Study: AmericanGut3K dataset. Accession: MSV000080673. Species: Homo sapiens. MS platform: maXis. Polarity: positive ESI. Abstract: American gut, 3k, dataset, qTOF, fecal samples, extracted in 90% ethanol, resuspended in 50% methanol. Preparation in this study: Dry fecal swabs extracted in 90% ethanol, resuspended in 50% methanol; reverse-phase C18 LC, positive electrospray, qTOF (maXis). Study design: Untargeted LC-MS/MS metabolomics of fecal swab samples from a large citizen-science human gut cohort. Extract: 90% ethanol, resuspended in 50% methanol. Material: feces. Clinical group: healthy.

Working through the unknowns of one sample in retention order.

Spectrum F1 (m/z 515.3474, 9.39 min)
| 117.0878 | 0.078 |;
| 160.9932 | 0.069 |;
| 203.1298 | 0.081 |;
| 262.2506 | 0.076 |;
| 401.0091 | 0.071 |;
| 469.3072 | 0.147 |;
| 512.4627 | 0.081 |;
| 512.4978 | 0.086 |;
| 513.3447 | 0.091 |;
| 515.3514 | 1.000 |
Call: Ion formula probably C28H52O6P+. This scan alone may not settle the call.

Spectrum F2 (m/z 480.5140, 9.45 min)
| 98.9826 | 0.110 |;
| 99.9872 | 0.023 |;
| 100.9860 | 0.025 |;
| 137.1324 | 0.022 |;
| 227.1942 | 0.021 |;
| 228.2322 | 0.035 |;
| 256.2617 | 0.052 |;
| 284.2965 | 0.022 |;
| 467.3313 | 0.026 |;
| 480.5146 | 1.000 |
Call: Ion formula probably C32H66NO+.

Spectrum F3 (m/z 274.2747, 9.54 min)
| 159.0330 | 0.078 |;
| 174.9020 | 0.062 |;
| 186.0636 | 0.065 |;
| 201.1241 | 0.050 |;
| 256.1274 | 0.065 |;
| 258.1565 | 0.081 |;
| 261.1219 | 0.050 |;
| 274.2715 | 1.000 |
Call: Ion formula probably C16H36NO2+.

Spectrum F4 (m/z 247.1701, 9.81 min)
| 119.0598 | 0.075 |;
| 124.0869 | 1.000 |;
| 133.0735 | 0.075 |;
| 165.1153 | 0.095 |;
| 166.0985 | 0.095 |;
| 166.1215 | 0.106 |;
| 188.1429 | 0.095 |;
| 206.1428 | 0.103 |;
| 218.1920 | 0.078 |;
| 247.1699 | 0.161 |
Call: Ion formula probably C16H23O2+. This scan alone may not settle the call.

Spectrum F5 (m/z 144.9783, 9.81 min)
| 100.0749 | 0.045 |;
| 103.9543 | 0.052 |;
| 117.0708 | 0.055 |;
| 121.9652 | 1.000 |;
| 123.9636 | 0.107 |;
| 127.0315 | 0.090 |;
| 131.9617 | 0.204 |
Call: Reads as inorganic or metal-containing ion.

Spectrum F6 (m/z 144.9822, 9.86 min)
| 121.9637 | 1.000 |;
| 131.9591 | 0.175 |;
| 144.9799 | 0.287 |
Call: Ion formula probably C2H7ClO3P+. This scan alone may not settle the call. Much of the strong signal is not assigned to this ion.

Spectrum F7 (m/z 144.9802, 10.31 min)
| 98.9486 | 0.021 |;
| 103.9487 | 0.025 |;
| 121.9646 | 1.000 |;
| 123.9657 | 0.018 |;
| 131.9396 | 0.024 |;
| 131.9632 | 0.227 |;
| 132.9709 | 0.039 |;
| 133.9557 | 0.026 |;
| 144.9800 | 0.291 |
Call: Reads as inorganic or metal-containing ion.

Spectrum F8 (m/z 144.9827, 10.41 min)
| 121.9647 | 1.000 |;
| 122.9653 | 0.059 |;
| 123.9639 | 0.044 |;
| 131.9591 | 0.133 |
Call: Reads as inorganic or metal-containing ion.
